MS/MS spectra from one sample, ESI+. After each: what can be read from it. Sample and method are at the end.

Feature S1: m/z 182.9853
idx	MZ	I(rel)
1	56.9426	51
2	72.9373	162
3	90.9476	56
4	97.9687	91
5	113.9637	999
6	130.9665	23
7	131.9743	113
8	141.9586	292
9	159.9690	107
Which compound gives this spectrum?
Likely inorganic or metal-containing ion. Confidence 0.80. It comes off at 0.1 min.

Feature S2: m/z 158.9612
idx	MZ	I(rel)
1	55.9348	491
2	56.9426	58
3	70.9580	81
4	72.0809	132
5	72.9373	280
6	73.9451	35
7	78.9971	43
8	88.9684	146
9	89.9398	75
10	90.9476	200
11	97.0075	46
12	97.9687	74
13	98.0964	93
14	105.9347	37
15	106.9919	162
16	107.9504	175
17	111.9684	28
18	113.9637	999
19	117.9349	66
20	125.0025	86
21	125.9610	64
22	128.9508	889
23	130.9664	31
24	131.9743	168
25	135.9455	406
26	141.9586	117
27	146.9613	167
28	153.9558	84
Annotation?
Likely inorganic or metal-containing ion. Confidence 0.80. It comes off at 0.1 min.

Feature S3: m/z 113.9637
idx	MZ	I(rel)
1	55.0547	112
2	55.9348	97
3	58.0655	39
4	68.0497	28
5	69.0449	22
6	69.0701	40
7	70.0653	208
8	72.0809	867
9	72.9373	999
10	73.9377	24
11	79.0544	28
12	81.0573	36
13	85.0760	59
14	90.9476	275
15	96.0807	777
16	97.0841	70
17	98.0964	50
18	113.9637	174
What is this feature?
Probably not a sample metabolite as such: iron adduct ion, FeC2H4NO+. A better scan would help confirm this. Confidence 0.95. It comes off at 0.1 min.

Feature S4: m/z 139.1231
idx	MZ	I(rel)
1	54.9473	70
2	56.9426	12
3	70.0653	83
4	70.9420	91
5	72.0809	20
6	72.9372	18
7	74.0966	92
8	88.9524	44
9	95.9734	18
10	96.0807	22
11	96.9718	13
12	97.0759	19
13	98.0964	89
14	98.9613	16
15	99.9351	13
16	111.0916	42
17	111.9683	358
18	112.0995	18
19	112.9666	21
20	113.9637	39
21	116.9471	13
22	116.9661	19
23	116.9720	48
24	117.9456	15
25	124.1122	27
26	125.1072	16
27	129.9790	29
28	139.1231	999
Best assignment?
Tentative composition C8H15N2+. This spectrum alone may not be enough to confirm it. It comes off at 0.1 min.

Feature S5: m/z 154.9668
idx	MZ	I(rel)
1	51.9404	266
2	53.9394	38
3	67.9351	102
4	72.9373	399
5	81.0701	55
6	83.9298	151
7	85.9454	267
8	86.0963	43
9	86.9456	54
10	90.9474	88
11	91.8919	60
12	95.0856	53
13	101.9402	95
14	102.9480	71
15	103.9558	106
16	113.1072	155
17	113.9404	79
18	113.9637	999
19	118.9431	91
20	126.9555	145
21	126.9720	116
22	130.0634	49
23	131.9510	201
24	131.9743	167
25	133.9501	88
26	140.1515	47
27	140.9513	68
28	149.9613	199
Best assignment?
Likely inorganic or metal-containing ion. Confidence 0.80. It comes off at 0.1 min.

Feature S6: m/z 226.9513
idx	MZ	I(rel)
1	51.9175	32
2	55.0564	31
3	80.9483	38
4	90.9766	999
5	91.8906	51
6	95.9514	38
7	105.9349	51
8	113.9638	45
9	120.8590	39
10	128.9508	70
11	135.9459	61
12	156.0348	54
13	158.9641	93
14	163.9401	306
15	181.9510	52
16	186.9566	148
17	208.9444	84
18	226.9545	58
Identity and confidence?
Likely inorganic or metal-containing ion. Confidence 0.80. It comes off at 0.1 min.

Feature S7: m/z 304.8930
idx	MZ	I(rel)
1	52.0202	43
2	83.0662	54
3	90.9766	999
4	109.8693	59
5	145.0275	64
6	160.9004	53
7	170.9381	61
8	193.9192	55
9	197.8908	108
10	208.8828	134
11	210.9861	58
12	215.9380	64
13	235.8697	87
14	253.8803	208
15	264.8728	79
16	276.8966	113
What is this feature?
Likely inorganic or metal-containing ion. Confidence 0.80. It comes off at 0.1 min.

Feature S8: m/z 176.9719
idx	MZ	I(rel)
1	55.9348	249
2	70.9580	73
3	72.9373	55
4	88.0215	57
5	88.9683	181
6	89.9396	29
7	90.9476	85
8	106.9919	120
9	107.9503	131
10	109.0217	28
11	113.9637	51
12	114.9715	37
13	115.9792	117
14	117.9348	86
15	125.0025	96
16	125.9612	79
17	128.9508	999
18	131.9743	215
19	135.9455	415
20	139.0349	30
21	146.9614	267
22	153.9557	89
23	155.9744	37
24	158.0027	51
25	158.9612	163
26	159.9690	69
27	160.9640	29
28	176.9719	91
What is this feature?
Likely inorganic or metal-containing ion. Confidence 0.80. It comes off at 0.1 min.

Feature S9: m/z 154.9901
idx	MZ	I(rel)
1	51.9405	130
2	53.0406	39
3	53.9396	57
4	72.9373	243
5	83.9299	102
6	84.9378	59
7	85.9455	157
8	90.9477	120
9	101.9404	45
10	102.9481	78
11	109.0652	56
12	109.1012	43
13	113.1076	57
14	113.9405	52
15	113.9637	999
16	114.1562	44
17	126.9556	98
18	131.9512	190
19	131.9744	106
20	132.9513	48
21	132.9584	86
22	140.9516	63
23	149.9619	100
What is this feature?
Likely inorganic or metal-containing ion. Confidence 0.80. It comes off at 0.2 min.

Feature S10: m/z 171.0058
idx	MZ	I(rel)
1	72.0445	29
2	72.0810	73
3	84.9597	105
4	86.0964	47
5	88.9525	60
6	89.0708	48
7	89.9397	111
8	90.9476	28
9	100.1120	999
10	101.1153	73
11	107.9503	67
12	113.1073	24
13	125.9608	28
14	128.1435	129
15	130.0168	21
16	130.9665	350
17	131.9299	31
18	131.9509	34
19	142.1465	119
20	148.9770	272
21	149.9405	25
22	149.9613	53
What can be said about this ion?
Likely inorganic or metal-containing ion. Confidence 0.80. It comes off at 0.2 min.

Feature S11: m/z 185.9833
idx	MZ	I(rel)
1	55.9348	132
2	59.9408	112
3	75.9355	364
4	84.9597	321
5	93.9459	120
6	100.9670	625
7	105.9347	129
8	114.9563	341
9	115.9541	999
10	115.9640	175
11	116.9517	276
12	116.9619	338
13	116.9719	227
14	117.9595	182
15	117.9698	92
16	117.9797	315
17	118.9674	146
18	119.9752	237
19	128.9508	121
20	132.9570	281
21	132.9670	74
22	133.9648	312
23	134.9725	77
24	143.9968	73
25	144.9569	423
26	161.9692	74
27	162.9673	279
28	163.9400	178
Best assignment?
Likely inorganic or metal-containing ion. Confidence 0.80. It comes off at 0.2 min.

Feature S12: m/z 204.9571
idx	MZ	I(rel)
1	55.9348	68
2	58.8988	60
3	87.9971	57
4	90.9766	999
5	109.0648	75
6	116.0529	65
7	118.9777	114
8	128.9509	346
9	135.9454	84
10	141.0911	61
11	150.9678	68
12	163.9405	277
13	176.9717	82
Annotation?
Likely inorganic or metal-containing ion. Confidence 0.80. It comes off at 0.2 min.

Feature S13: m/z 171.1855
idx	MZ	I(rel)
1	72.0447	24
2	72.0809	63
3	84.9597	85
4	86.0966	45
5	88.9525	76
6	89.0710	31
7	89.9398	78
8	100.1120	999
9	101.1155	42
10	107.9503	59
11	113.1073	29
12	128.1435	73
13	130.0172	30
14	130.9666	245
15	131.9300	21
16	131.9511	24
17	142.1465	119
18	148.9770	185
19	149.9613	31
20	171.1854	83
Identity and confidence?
Likely formula C10H22N2 ([M+H]+, ion C10H23N2+). Confidence 0.86. It comes off at 0.2 min.
Possible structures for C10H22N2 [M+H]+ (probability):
  0.17 N,N,N',N'-tetraethylethene-1,2-diamine, CCN(C=CN(CC)CC)CC
  0.83 not listed
Peak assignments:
  171.1854 C10H23N2+ precursor
  128.1435 C8H18N+ loss of C2H5N
  100.1120 C6H14N+ loss of C4H9N
  86.0966 C5H12N+ loss of C5H11N
  72.0809 C4H10N+ loss of C6H13N

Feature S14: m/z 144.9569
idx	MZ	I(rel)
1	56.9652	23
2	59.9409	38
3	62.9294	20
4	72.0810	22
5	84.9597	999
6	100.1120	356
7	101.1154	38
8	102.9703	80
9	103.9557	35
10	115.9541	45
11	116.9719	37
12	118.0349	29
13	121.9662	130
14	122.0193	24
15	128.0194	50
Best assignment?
Likely inorganic or metal-containing ion. Confidence 0.80. It comes off at 0.2 min.

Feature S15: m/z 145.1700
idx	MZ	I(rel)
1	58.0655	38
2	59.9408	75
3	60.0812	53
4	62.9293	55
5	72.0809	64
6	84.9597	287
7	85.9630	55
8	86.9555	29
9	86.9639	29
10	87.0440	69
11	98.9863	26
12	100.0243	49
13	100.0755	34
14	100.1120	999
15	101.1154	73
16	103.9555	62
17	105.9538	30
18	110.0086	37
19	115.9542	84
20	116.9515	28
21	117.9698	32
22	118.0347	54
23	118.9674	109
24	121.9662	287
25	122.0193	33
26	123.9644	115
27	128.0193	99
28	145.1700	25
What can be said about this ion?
Likely formula C8H20N2 ([M+H]+, ion C8H21N2+). Class: Organonitrogen compounds. Confidence 0.89. It comes off at 0.2 min.
Possible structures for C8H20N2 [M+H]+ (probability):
  0.27 N,N'-diethylbutane-1,4-diamine, CCNCCCCNCC
  0.73 not listed
Peak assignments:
  145.1700 C8H21N2+ precursor
  100.1120 C6H14N+ loss of C2H7N
  72.0809 C4H10N+ loss of C4H11N
  60.0812 C3H10N+ loss of C5H11N

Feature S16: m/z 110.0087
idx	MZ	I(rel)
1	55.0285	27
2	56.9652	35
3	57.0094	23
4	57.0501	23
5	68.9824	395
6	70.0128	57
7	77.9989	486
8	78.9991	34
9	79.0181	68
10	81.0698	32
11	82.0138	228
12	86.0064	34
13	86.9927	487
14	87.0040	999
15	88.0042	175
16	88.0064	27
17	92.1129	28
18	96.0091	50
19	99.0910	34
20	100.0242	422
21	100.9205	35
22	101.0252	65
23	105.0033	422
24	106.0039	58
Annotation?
Probably not a sample metabolite as such: magnesium adduct ion, MgC3H4NO2+. Confidence 0.96. It comes off at 0.3 min.

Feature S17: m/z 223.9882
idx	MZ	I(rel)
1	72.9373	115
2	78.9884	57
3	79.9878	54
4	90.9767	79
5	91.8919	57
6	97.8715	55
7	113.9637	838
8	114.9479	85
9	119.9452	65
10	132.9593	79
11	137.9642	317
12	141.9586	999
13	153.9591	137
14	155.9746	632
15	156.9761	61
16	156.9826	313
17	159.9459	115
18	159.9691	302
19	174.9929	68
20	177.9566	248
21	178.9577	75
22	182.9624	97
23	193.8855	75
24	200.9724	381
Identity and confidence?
Likely inorganic or metal-containing ion. Confidence 0.80. It comes off at 0.3 min.

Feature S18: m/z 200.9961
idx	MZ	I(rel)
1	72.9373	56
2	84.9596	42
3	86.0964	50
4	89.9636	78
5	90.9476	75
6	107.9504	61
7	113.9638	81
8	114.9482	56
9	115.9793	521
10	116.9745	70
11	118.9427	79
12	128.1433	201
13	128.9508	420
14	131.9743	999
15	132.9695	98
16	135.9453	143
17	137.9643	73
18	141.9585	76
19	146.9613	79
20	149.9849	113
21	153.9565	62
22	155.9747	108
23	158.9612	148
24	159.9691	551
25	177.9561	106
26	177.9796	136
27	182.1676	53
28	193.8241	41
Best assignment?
Likely inorganic or metal-containing ion. Confidence 0.80. It comes off at 0.3 min.

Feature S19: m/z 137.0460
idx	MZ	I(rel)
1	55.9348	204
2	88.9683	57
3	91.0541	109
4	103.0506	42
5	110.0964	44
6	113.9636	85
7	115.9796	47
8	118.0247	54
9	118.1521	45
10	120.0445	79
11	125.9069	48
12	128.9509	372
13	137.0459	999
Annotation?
Ion formula C5H5N4O+; adduct and structure open. A better scan would help confirm this. It comes off at 0.3 min.

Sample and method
Mass spectrometer: Q Exactive
Run type: blank
Data set: Mice GI lumen contents
Repository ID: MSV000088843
